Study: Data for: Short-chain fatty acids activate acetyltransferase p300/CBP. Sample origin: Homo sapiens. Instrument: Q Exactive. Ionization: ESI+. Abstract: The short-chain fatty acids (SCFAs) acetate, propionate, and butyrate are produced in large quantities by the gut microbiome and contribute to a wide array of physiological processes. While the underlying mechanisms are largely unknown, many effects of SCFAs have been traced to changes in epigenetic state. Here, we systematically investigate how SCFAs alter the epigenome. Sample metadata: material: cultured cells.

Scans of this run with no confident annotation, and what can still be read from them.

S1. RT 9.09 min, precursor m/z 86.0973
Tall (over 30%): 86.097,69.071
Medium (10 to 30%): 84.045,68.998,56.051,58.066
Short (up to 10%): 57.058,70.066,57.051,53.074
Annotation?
Neutral losses: NH3 to 69.071, C2H4 to 58.066. By mass alone: 70.066 C4H8N+, 69.071 C5H9+, 58.066 C3H8N+, 56.051 C3H6N+.

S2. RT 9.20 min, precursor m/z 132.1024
Tall (over 30%): 86.097 [C5H12N+ (loss of CH2O2)],130.160
Medium (10 to 30%): 74.098 [C4H12N+ (loss of C2H2O2)],57.071 [C4H9+ (loss of C2H5NO2)]
Short (up to 10%): 69.071 [C5H9+ (loss of CH5NO2)],87.100
What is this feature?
[M+H]+ of C6H13NO2; a weak lead is Leucine, CC(C)CC(N)C(=O)O or something close to it. Class: Carboxylic acids and derivatives. Confidence 0.52.
Ranked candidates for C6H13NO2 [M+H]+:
52% Leucine, CC(C)CC(N)C(=O)O
11% Isoleucine, CCC(C)C(N)C(=O)O
3% Norleucine, CCCCC(N)C(=O)O
34% none of these

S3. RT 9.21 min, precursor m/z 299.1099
Tall (over 30%): 299.111 [precursor]
Medium (10 to 30%): 211.059 [C8H12NaO5+ (loss of C4H8O2)]
Short (up to 10%): 271.080 [C10H16NaO7+ (loss of C2H4)],225.074 [C9H14NaO5+ (loss of C3H6O2)],152.870,151.002 [C5H4NaO4+],112.127,169.073 [C5H13O6+],64.002
Annotation?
[M+Na]+ of C12H20O7, probably Triethyl citrate, CCOC(=O)CC(O)(CC(=O)OCC)C(=O)OCC. Class: Carboxylic acids and derivatives. Confidence 0.72.
Ranked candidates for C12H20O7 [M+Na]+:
72% Triethyl citrate, CCOC(=O)CC(O)(CC(=O)OCC)C(=O)OCC
28% none of these

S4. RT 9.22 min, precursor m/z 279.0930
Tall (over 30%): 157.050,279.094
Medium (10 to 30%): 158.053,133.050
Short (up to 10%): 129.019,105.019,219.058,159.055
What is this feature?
Ion formula probably C18H16OP+. Some main peaks are unassigned, so the spectrum may be mixed.

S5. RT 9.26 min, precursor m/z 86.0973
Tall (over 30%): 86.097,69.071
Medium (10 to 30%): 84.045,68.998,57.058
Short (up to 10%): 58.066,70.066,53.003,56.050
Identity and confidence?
Neutral losses: NH3 to 69.071, C2H4 to 58.066. By mass alone: 70.066 C4H8N+, 69.071 C5H9+, 58.066 C3H8N+, 56.050 C3H6N+.

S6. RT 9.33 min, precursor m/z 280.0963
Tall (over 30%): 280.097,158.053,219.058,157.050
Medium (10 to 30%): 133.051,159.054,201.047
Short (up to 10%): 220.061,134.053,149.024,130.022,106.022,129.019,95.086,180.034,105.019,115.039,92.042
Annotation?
Ion formula probably C18H16OP+. The selected precursor is its M+1 isotope peak.

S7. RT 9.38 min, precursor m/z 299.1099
Tall (over 30%): 299.111 [precursor]
Medium (10 to 30%): 211.058 [C8H12NaO5+ (loss of C4H8O2)]
Short (up to 10%): 92.041,271.079 [C10H16NaO7+ (loss of C2H4)],92.046,210.187,268.758,71.963
What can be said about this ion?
[M+Na]+ of C12H20O7, probably Triethyl citrate, CCOC(=O)CC(O)(CC(=O)OCC)C(=O)OCC. Class: Carboxylic acids and derivatives. A better scan would help confirm this. Confidence 0.86.
Ranked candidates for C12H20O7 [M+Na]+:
86% Triethyl citrate, CCOC(=O)CC(O)(CC(=O)OCC)C(=O)OCC
14% none of these

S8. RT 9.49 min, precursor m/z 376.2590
Tall (over 30%): 376.260 [precursor]
Medium (10 to 30%): 302.188 [C17H24N3O2+ (loss of C4H10O)]
Short (up to 10%): 100.113 [C6H14N+],293.187 [C16H25N2O3+ (loss of C5H9N)],292.202 [C16H26N3O2+ (piece *Nc1cc(NC(=O)C(C)(C)C)cc(NC(=O)C(C)(C)C)c1)],294.189,209.130 [C11H17N2O2+],358.253 [C21H32N3O2+ (loss of H2O)],57.071 [C4H9+ (piece *C(C)(C)C)],370.203,81.911,275.177 [C16H23N2O2+ (piece *c1cc(NC(=O)C(C)(C)C)cc(NC(=O)C(C)(C)C)c1)],144.002
Which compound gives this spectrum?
[M+H]+ of C21H33N3O3, probably CC(C)(C)C(=O)Nc1cc(NC(=O)C(C)(C)C)cc(NC(=O)C(C)(C)C)c1. Confidence 0.74.
Ranked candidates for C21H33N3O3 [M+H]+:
74% CC(C)(C)C(=O)Nc1cc(NC(=O)C(C)(C)C)cc(NC(=O)C(C)(C)C)c1
26% none of these

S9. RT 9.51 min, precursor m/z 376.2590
Tall (over 30%): 376.260 [precursor]
Medium (10 to 30%): 302.187 [C17H24N3O2+ (loss of C4H10O)]
Short (up to 10%): 293.185,292.202 [C16H26N3O2+ (piece *Nc1cc(NC(=O)C(C)(C)C)cc(NC(=O)C(C)(C)C)c1)],57.071 [C4H9+ (piece *C(C)(C)C)],209.130 [C11H17N2O2+],100.113 [C6H14N+],358.249 [C21H32N3O2+ (loss of H2O)],303.191,294.191,275.175 [C16H23N2O2+ (piece *c1cc(NC(=O)C(C)(C)C)cc(NC(=O)C(C)(C)C)c1)],135.129,76.893,183.136,227.890
Identity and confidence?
[M+H]+ of C21H33N3O3, probably CC(C)(C)C(=O)Nc1cc(NC(=O)C(C)(C)C)cc(NC(=O)C(C)(C)C)c1. Class: Benzene and substituted derivatives. Confidence 0.76.
Ranked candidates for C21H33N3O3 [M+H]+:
76% CC(C)(C)C(=O)Nc1cc(NC(=O)C(C)(C)C)cc(NC(=O)C(C)(C)C)c1
24% none of these

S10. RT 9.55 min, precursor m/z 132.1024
Tall (over 30%): 86.097 [C5H12N+ (loss of CH2O2)],130.160
Medium (10 to 30%): 74.097 [C4H12N+ (loss of C2H2O2)],57.071 [C4H9+ (loss of C2H5NO2)]
Short (up to 10%): 69.071 [C5H9+ (loss of CH5NO2)],87.101
Identity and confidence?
[M+H]+ of C6H13NO2; a weak lead is Leucine, CC(C)CC(N)C(=O)O or something close to it. Class: Carboxylic acids and derivatives. Confidence 0.52.
Ranked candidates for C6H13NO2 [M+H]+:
52% Leucine, CC(C)CC(N)C(=O)O
11% Isoleucine, CCC(C)C(N)C(=O)O
3% Norleucine, CCCCC(N)C(=O)O
34% none of these

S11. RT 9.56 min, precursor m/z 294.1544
Tall (over 30%): 157.050 [C7H9O4+]
Medium (10 to 30%): 239.128
Short (up to 10%): 57.071 [C4H9+],137.097 [C9H13O+],179.106,221.121,167.818,188.970,125.910,265.799
Best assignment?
[M+NH4]+ of C12H20O7; probably Triethyl citrate, CCOC(=O)CC(O)(CC(=O)OCC)C(=O)OCC or a near isomer. Class: Carboxylic acids and derivatives. Confidence 0.82.
Ranked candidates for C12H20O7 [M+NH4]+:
43% Triethyl citrate, CCOC(=O)CC(O)(CC(=O)OCC)C(=O)OCC
57% none of these

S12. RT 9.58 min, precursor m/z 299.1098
Tall (over 30%): 299.111 [precursor]
Medium (10 to 30%): 211.059 [C8H12NaO5+ (loss of C4H8O2)]
Short (up to 10%): 271.079 [C10H16NaO7+ (loss of C2H4)],92.043,225.074 [C9H14NaO5+ (loss of C3H6O2)],237.906
Best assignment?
[M+Na]+ of C12H20O7, probably Triethyl citrate, CCOC(=O)CC(O)(CC(=O)OCC)C(=O)OCC. Class: Carboxylic acids and derivatives. Confidence 0.70.
Ranked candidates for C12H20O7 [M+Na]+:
70% Triethyl citrate, CCOC(=O)CC(O)(CC(=O)OCC)C(=O)OCC
30% none of these

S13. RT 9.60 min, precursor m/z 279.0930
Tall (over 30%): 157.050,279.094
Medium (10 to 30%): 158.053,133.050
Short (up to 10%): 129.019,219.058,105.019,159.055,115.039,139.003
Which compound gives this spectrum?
Ion formula probably C18H16OP+. Some main peaks are unassigned, so the spectrum may be mixed.

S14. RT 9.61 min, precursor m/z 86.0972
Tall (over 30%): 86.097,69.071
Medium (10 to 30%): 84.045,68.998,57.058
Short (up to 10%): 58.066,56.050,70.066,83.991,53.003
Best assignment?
Neutral losses: NH3 to 69.071, C2H4 to 58.066. By mass alone: 70.066 C4H8N+, 69.071 C5H9+, 58.066 C3H8N+, 56.050 C3H6N+.

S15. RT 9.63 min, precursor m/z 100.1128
Tall (over 30%): 83.086 [C6H11+ (loss of NH3)],100.113 [precursor],55.055 [C4H7+ (loss of C2H7N)]
Medium (10 to 30%): 58.066 [C3H8N+ (loss of C3H6)]
Short (up to 10%): 72.082 [C4H10N+ (loss of C2H4)]
Best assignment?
Ion C6H14N+, likely [M+H]+ of C6H13N; structure open. Class: Organonitrogen compounds. Confidence 0.87.
Ranked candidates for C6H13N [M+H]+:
12% Cyclohexylamine, NC1CCCCC1
4% 2,2,3,3-tetramethylaziridine, CC1(C)NC1(C)C
84% none of these

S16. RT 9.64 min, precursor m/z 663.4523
Tall (over 30%): 495.267 [C30H40O4P+],439.206 [C26H32O4P+],496.270
Medium (10 to 30%): 551.328
Short (up to 10%): 92.042,440.208,383.141 [C22H24O4P+],57.071 [C4H9+ (piece *C(C)(C)C)],140.044,170.877,371.173,224.052,61.920
What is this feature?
[M+H]+ of C42H63O4P, probably Tris(2,4-di-tert-butylphenyl)phosphate, CC(C)(C)c1ccc(OP(=O)(Oc2ccc(C(C)(C)C)cc2C(C)(C)C)Oc2ccc(C(C)(C)C)cc2C(C)(C)C)c(C(C)(C)C)c1. Class: Organic phosphoric acids and derivatives. Confidence 0.80.
Ranked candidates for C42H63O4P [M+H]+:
80% Tris(2,4-di-tert-butylphenyl)phosphate, CC(C)(C)c1ccc(OP(=O)(Oc2ccc(C(C)(C)C)cc2C(C)(C)C)Oc2ccc(C(C)(C)C)cc2C(C)(C)C)c(C(C)(C)C)c1
20% none of these
